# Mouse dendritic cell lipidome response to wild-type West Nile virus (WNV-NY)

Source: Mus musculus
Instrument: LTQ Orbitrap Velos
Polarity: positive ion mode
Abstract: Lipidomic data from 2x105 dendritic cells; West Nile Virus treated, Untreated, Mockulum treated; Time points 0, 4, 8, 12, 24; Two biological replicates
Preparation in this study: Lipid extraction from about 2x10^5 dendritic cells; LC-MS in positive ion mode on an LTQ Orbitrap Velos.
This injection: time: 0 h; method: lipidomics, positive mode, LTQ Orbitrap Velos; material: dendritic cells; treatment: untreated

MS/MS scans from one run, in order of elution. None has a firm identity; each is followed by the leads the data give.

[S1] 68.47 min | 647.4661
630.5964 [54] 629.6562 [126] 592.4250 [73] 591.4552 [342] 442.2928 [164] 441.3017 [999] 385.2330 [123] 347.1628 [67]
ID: [M+H]+ of C42H63O3P; best candidate, uncertain: Irgafos 168, CC(C)(C)c1ccc(OP(Oc2ccc(C(C)(C)C)cc2C(C)(C)C)Oc2ccc(C(C)(C)C)cc2C(C)(C)C)c(C(C)(C)C)c1. Likely class: Benzene and substituted derivatives. This scan alone may not settle the call.
Possible structures for C42H63O3P [M+H]+ (probability): Irgafos 168, CC(C)(C)c1ccc(OP(Oc2ccc(C(C)(C)C)cc2C(C)(C)C)Oc2ccc(C(C)(C)C)cc2C(C)(C)C)c(C(C)(C)C)c1 (55%) | tris(3,5-ditert-butylphenyl) phosphite, CC(C)(C)c1cc(OP(Oc2cc(C(C)(C)C)cc(C(C)(C)C)c2)Oc2cc(C(C)(C)C)cc(C(C)(C)C)c2)cc(C(C)(C)C)c1 (3%) | other (42%)

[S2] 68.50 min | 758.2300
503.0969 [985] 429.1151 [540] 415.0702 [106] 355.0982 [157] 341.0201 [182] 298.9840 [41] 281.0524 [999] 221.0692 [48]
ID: Likely siloxane background ion. This scan alone may not settle the call.

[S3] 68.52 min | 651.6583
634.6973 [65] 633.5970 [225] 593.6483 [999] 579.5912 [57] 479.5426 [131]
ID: Likely inorganic or metal-containing ion. This scan alone may not settle the call.

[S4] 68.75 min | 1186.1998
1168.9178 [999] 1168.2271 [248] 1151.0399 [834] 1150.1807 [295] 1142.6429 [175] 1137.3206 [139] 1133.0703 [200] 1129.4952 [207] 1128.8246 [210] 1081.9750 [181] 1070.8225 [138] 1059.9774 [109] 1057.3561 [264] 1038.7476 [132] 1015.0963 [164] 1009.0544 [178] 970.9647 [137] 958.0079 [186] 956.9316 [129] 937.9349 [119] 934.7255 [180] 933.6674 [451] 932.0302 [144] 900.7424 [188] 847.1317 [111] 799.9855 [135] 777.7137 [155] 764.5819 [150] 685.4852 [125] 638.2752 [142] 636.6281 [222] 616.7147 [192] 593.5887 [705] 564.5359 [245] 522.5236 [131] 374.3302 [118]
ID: Composition C76H153N4O4+; not identified further. Another ion of the same compound would help confirm this.

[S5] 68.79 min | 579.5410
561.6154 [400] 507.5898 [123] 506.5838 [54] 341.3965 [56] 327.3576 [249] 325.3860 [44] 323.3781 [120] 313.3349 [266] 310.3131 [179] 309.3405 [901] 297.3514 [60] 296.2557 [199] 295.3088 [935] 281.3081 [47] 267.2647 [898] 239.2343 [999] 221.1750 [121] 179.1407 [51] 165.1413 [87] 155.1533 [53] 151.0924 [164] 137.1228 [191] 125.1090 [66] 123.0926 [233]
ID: Composition C37H71O4+; not identified further. This scan alone may not settle the call. Much of the strong signal is not assigned to this ion.

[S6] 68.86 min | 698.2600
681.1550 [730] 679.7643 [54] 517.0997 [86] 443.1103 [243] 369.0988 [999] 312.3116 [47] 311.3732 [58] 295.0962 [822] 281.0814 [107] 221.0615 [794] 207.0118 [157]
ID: Likely siloxane background ion. This scan alone may not settle the call.

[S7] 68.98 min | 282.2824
282.2823 [999][C18H36NO+ precursor] 265.2556 [276][C18H33O+ (NH3 lost)] 247.2447 [289][C18H31+ (H2O + NH3 lost)] 226.2189 [27][C14H28NO+ (C4H8 lost)] 212.2032 [29][C13H26NO+ (C5H10 lost)] 198.1873 [31][C12H24NO+ (C6H12 lost)] 191.1817 [36] 184.1716 [33][C11H22NO+ (C7H14 lost)] 181.1607 [17][C12H21O+] 177.1657 [39] 170.1557 [40][C10H20NO+] 167.1447 [22][C11H19O+] 165.1657 [22][C12H21+] 163.1500 [57] 156.1399 [49][C9H18NO+] 153.1290 [39][C10H17O+] 151.1498 [23][C11H19+] 149.1341 [83][C11H17+] 142.1241 [58][C8H16NO+] 139.1131 [43][C9H15O+] 137.1339 [30][C10H17+] 135.1183 [93][C10H15+] 128.1084 [85][C7H14NO+] 125.1339 [31][C9H17+] 125.0974 [38][C8H13O+] 123.1182 [41][C9H15+] 121.1025 [63][C9H13+] 114.0926 [107][C6H12NO+] 111.1181 [98][C8H15+] 111.0816 [47][C7H11O+] 109.1024 [71][C8H13+] 107.0868 [28][C8H11+] 100.0768 [67][C5H10NO+] 97.1023 [132][C7H13+] 97.0659 [39][C6H9O+] 95.0866 [81][C7H11+]
ID: Probably FA 18:1 amide, C18H35NO, as [M+H]+.

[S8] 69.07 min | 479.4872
479.4875 [999][C32H63O2+ precursor] 425.4400 [462][C28H57O2+ (C4H6 lost)] 407.4298 [22][C28H55O+ (C4H8O lost)] 405.4137 [28][C28H53O+ (C4H10O lost)] 181.1605 [21][C12H21O+] 167.1448 [23][C11H19O+] 163.1500 [24][C12H19+] 153.1289 [29][C10H17O+] 149.1341 [27][C11H17+] 139.1130 [34][C9H15O+] 137.1338 [30][C10H17+] 135.1183 [28][C10H15+] 125.1337 [27][C9H17+] 125.0974 [25][C8H13O+] 123.1181 [65][C9H15+] 121.1024 [19][C9H13+] 111.1181 [73][C8H15+] 109.1024 [97][C8H13+] 103.0765 [23][C5H11O2+] 97.1022 [109][C7H13+] 95.0866 [122][C7H11+]
ID: Ion formula probably C32H63O2+.

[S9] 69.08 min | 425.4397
425.4398 [999][C28H57O2+ precursor] 313.3134 [109][C20H41O2+] 299.2976 [109][C19H39O2+] 285.2819 [114][C18H37O2+] 271.2658 [120][C17H35O2+] 257.2502 [137][C16H33O2+] 243.2344 [116][C15H31O2+] 229.2187 [139][C14H29O2+] 215.2027 [147][C13H27O2+] 201.1868 [127][C12H25O2+] 187.1713 [127][C11H23O2+] 181.1604 [98][C12H21O+] 177.1657 [127][C13H21+] 173.1554 [131][C10H21O2+] 167.1449 [180][C11H19O+] 163.1499 [196][C12H19+] 159.1398 [99][C9H19O2+] 153.1290 [200][C10H17O+] 149.1340 [249][C11H17+] 139.1131 [249][C9H15O+] 135.1183 [284][C10H15+] 131.1080 [107][C7H15O2+] 125.0974 [270][C8H13O+] 123.1182 [122][C9H15+] 121.1025 [223][C9H13+] 117.0923 [227][C6H13O2+] 115.0766 [105][C6H11O2+] 111.1180 [183][C8H15+] 111.0817 [165][C7H11O+] 109.1024 [190][C8H13+] 107.0868 [122][C8H11+] 103.0765 [533][C5H11O2+] 101.0609 [129][C5H9O2+] 97.1023 [374][C7H13+] 97.0658 [129][C6H9O+] 95.0866 [254][C7H11+]
ID: [M+H]+ of C28H56O2; a weak lead is methyl heptacosanoate, CCCCCCCCCCCCCCCCCCCCCCCCCCC(=O)OC or something close to it.
Possible structures for C28H56O2 [M+H]+ (probability): methyl heptacosanoate, CCCCCCCCCCCCCCCCCCCCCCCCCCC(=O)OC (21%) | ethyl hexacosanoate, CCCCCCCCCCCCCCCCCCCCCCCCCC(=O)OCC (4%) | octacosanoate, CCCCCCCCCCCCCCCCCCCCCCCCCCCC(=O)O (3%) | other (72%)

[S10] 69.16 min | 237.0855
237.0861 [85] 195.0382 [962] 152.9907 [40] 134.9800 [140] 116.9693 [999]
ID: Likely calcium adduct ion: CaC8H21O3S+. This scan alone may not settle the call.

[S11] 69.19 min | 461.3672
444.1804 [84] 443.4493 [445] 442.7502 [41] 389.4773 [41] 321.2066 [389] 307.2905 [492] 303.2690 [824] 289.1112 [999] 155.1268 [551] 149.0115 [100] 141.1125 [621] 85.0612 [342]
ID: Ion formula probably C29H49O4+. This scan alone may not settle the call. Much of the strong signal is not assigned to this ion.

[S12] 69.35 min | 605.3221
605.3221 [993][C33H51O6P2+ precursor] 549.2581 [67][C29H43O6P2+ (C4H8 lost)] 493.1970 [89][C25H35O6P2+] 361.1006 [70][C15H23O6P2+] 343.0888 [77][C15H21O5P2+] 335.1806 [656] 322.3135 [71] 310.3126 [57] 297.1288 [144] 282.2823 [115] 279.1173 [999] 271.2086 [736][C19H27O+] 265.2748 [127] 264.2715 [523] 252.2713 [57] 243.1768 [116][C17H23O+] 241.0646 [86] 236.2405 [42] 223.0541 [233] 215.1453 [308][C15H19O+] 215.0855 [42] 213.1662 [102][C16H21+] 193.0435 [64] 159.0821 [146][C11H11O+] 135.1183 [41][C10H15+] 123.1180 [72][C9H15+] 121.1026 [101][C9H13+] 111.1181 [81][C8H15+] 109.1022 [125][C8H13+] 97.1022 [140][C7H13+] 95.0866 [141][C7H11+]
ID: [M+H]+ of C33H50O6P2; best candidate, uncertain: Bis (2,4-di-tert-butylphenyl) pentaerythritol diphosphite, CC(C)(C)c1ccc(OP2OCC3(CO2)COP(Oc2ccc(C(C)(C)C)cc2C(C)(C)C)OC3)c(C(C)(C)C)c1. This scan alone may not settle the call.
Possible structures for C33H50O6P2 [M+H]+ (probability): Bis (2,4-di-tert-butylphenyl) pentaerythritol diphosphite, CC(C)(C)c1ccc(OP2OCC3(CO2)COP(Oc2ccc(C(C)(C)C)cc2C(C)(C)C)OC3)c(C(C)(C)C)c1 (51%) | other (49%)

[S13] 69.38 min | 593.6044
327.3407 [548][C20H43N2O+] 310.3140 [999][C20H40NO+] 309.3301 [278][C20H41N2+]
ID: C38H77N2O2+; most likely C38H76N2O2 as [M+H]+. No structure assigned. This scan alone may not settle the call.
Possible structures for C38H76N2O2 [M+H]+ (probability): CCCCCCCCCCCCCCCCCC(=O)NCCNC(=O)CCCCCCCCCCCCCCCCC (39%) | CC(C)CCCCCCCCCCCCCCC(=O)NCCNC(=O)CCCCCCCCCCCCCCC(C)C (5%) | other (56%)

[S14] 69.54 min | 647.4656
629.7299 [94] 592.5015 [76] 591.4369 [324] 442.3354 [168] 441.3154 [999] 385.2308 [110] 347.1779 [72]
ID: Ion formula probably C42H64O3P+. This scan alone may not settle the call.

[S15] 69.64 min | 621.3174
565.2852 [999][C30H47O6P2+ (C3H4O lost)] 564.6433 [50] 509.2200 [430] 453.1455 [49] 433.1659 [144] 337.3766 [43] 335.1577 [192] 279.1120 [51] 271.1806 [144] 241.1488 [83] 215.1297 [43][C11H19O4+]
ID: C33H51O7P2+; most likely C33H50O7P2 as [M+H]+. No structure assigned. Likely class: Benzene and substituted derivatives. This scan alone may not settle the call.
Possible structures for C33H50O7P2 [M+H]+ (probability): CC(C)(C)c1ccc(OP2OCC3(CO2)COP(=O)(Oc2ccc(C(C)(C)C)cc2C(C)(C)C)OC3)c(C(C)(C)C)c1 (29%) | CC(C)(C)c1ccc(OP2(=O)OCC3(CO2)COP(=O)(c2ccc(C(C)(C)C)cc2C(C)(C)C)OC3)c(C(C)(C)C)c1 (in silico) (3%) | other (68%)
